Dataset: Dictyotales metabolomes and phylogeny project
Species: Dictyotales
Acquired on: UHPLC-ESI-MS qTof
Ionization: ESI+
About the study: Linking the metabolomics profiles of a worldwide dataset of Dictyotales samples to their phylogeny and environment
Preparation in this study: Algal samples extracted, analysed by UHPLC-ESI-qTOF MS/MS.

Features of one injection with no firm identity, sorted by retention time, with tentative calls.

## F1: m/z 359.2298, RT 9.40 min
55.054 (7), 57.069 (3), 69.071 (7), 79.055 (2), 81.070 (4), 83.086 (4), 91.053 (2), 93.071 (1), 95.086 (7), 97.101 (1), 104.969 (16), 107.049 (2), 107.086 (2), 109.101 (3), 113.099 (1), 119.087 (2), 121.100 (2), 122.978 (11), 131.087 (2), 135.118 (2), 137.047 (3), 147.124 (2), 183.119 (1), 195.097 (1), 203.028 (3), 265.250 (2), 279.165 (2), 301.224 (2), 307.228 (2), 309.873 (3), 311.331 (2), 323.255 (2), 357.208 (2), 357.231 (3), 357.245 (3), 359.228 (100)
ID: Tentative composition C16H31N4O5+. The call may need more than this one scan.

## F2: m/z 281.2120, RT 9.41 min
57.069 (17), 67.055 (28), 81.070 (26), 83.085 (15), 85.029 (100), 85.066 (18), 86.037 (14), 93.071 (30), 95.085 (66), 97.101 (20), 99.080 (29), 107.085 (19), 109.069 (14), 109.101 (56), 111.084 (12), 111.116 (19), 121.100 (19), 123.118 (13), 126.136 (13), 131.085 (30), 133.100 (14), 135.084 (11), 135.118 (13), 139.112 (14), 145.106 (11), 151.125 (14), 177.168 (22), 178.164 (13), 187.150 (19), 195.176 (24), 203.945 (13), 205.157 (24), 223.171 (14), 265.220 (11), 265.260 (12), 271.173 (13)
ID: Tentative composition C17H29O3+. Confidence 0.54.
Peak assignments: 139.112 C9H15O+; 131.085 C10H11+; 121.100 C9H13+; 111.116 C8H15+; 109.101 C8H13+; 107.085 C8H11+; 99.080 C6H11O+; 97.101 C7H13+; 95.085 C7H11+; 85.029 C4H5O2+; 83.085 C6H11+; 81.070 C6H9+; 67.055 C5H7+; 57.069 C4H9+
Chance of each structure for C17H28O3 [M+H]+: CC(=O)OCC=C(C)CCC=C(C)CCC1OC1(C)C: 13%; juvenile hormone II, CCC1(C)OC1CCC(C)=CCCC(C)=CC(=O)OC: 5%; not listed: 82%

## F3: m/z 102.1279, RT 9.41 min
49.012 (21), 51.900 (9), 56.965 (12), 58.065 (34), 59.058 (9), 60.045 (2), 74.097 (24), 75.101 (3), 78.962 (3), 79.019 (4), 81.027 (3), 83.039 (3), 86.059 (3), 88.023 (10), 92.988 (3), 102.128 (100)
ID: Tentatively Triethylamine, CCN(CC)CC (C6H15N, [M+H]+).

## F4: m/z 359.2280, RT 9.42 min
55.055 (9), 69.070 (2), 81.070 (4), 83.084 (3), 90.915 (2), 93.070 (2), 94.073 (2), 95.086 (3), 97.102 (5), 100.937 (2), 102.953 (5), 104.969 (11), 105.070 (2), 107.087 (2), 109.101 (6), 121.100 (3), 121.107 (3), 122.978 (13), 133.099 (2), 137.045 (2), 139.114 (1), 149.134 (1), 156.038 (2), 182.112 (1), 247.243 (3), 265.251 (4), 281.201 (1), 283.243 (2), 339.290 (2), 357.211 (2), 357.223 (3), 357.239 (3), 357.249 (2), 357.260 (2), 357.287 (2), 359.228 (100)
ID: Low-mass fragments fit 121.100 C9H13+, 109.101 C8H13+, 105.070 C8H9+, 97.102 C7H13+, 95.086 C7H11+, 93.070 C7H9+, 81.070 C6H9+, 69.070 C5H9+, 55.055 C4H7+.

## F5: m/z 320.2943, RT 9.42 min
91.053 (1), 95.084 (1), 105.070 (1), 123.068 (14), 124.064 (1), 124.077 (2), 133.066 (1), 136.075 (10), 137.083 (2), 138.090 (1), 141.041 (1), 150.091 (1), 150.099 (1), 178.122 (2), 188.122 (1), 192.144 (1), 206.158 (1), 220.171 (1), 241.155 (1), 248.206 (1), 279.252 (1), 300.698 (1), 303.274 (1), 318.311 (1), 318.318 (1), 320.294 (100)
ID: Candidate ion formulas, none certain: C21H38NO+ (score 0.68, explains 44%). Top candidate: [M+H]+ of C21H37NO. Assuming C21H38NO+: main product ions: 178.122 C11H16NO+, 150.091 C9H12NO+, 136.075 C8H10NO+.

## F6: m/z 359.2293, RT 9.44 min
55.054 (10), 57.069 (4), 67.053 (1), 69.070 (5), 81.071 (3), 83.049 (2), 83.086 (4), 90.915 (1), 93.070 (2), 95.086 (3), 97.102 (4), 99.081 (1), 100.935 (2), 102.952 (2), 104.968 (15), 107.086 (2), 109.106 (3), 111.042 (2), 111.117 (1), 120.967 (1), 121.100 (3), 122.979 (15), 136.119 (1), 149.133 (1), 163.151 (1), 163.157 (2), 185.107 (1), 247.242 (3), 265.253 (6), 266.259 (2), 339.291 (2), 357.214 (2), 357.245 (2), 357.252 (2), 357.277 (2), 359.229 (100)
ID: Low-mass fragments fit 149.133 C11H17+, 111.117 C8H15+, 107.086 C8H11+, 99.081 C6H11O+, 97.102 C7H13+, 95.086 C7H11+, 93.070 C7H9+, 83.086 C6H11+, 83.049 C5H7O+, 69.070 C5H9+, 67.053 C5H7+, 57.069 C4H9+, 55.054 C4H7+.

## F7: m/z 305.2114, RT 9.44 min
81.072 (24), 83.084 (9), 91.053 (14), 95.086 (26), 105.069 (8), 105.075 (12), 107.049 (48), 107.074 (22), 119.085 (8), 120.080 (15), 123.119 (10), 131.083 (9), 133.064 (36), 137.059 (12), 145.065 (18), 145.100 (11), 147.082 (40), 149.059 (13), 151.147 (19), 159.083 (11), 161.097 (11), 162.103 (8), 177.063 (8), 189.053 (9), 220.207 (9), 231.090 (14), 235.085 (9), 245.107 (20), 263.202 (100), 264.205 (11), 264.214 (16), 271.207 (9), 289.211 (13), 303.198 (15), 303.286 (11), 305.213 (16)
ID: Precursor loses C2H2O to 263.202. Low-mass fragments fit 151.147 C11H19+, 119.085 C9H11+, 95.086 C7H11+, 91.053 C7H7+.

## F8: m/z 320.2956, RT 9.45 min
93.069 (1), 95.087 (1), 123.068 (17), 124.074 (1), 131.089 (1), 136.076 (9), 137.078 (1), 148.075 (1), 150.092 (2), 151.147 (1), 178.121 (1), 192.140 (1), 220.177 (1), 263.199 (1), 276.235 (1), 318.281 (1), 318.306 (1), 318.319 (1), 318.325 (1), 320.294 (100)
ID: Candidate ion formulas, none certain: C21H38NO+ (score 0.50, explains 46%). Low-mass fragments fit 150.092 C9H12NO+, 136.076 C8H10NO+.

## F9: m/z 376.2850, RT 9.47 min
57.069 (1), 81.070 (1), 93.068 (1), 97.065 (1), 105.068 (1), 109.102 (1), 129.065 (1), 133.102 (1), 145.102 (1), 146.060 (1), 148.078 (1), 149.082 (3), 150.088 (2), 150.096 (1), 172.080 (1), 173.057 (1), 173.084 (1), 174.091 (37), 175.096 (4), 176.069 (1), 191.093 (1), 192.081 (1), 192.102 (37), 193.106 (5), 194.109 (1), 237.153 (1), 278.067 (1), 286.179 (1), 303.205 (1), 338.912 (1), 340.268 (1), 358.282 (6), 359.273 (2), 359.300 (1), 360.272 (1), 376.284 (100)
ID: Tentative composition C23H38NO3+. Confidence 0.83.
Peak assignments: 376.284 precursor; 192.102 C11H14NO2+; 174.091 C11H12NO+

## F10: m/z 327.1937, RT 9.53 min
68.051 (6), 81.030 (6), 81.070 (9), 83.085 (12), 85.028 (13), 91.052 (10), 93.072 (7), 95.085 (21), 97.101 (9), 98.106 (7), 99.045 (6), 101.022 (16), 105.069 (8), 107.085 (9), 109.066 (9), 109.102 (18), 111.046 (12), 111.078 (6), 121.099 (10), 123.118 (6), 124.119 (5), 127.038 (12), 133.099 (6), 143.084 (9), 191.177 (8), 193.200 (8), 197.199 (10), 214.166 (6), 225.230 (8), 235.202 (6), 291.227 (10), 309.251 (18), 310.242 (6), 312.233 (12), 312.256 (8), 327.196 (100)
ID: Low-mass fragments fit 109.102 C8H13+, 107.085 C8H11+, 105.069 C8H9+, 97.101 C7H13+, 95.085 C7H11+, 85.028 C4H5O2+, 83.085 C6H11+, 81.070 C6H9+.

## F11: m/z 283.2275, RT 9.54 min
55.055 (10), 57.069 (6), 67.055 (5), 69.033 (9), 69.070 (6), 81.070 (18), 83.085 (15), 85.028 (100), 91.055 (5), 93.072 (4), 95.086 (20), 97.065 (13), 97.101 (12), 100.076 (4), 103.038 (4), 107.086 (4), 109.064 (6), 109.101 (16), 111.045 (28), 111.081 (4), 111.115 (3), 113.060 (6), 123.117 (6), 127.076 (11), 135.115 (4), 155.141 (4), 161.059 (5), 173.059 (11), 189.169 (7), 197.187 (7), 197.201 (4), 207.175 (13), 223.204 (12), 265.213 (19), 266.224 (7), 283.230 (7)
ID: Ion C17H31O3+, likely [M+H]+ of C17H30O3; structure open. Confidence 0.86.
Peak assignments: 283.230 precursor; 207.175 C14H23O+ (loss of C3H8O2); 127.076 C7H11O2+; 123.117 C9H15+; 113.060 C6H9O2+; 111.081 C7H11O+; 109.101 C8H13+; 109.064 C7H9O+; 107.086 C8H11+; 97.101 C7H13+; 97.065 C6H9O+; 95.086 C7H11+; 91.055 C7H7+; 85.028 C4H5O2+; 83.085 C6H11+; 81.070 C6H9+; 69.070 C5H9+; 69.033 C4H5O+; 67.055 C5H7+; 57.069 C4H9+; 55.055 C4H7+

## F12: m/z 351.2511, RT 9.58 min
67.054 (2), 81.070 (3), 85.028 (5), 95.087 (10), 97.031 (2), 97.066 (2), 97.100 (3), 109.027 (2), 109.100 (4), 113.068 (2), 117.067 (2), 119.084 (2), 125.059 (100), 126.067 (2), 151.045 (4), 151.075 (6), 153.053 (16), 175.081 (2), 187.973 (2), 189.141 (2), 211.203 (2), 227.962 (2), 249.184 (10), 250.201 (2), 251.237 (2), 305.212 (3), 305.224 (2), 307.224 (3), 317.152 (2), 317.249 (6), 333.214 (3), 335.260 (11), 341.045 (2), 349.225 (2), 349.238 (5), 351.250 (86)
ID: Tentative composition C19H36NaO4+. A better scan would help confirm this. Confidence 0.76.
Peak assignments: 351.250 precursor; 249.184 C16H25O2+; 153.053 C6H10NaO3+; 151.075 C9H11O2+; 125.059 C7H9O2+; 109.100 C8H13+; 85.028 C4H5O2+

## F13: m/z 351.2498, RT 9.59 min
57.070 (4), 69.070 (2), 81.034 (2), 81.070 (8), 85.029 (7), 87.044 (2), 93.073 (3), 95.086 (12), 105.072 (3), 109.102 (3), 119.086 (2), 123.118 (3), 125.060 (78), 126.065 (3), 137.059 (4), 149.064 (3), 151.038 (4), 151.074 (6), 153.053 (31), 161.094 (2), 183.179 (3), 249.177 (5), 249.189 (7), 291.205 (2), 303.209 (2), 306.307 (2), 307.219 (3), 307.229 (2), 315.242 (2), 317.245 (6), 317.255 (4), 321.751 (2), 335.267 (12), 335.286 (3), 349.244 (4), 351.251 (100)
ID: Tentative composition C19H36NaO4+. A better scan would help confirm this. Confidence 0.76.
Peak assignments: 153.053 C6H10NaO3+; 137.059 C8H9O2+; 125.060 C7H9O2+; 109.102 C8H13+; 95.086 C7H11+; 85.029 C4H5O2+; 81.070 C6H9+; 57.070 C4H9+

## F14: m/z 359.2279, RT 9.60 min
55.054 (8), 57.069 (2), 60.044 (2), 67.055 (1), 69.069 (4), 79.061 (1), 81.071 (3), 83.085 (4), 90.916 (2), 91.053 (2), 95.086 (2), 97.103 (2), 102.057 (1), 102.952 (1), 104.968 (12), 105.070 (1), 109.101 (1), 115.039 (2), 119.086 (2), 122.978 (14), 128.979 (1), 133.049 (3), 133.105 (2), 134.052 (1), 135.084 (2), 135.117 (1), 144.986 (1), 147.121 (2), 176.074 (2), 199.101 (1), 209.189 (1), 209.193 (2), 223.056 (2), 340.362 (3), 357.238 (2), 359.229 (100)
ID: Low-mass fragments fit 135.117 C10H15+, 119.086 C9H11+, 115.039 C5H7O3+, 109.101 C8H13+, 105.070 C8H9+, 95.086 C7H11+, 83.085 C6H11+, 81.071 C6H9+, 69.069 C5H9+, 67.055 C5H7+, 60.044 C2H6NO+, 57.069 C4H9+, 55.054 C4H7+.

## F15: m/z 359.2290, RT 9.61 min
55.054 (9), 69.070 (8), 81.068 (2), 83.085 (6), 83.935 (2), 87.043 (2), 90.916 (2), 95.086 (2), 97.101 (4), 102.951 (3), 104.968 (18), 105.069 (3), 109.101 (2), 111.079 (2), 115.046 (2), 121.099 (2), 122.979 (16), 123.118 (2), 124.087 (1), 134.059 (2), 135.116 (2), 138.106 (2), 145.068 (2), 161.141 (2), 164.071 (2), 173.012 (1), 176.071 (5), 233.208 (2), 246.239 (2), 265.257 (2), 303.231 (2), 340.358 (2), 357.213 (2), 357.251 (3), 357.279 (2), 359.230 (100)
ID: Tentative composition C16H31N4O5+. The call may need more than this one scan.

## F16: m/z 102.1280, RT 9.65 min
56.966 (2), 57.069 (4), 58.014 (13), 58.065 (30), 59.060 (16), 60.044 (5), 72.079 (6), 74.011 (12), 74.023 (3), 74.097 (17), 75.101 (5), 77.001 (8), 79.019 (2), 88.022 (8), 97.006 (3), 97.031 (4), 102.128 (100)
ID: The ion is C6H16N+. A better scan would help confirm this.
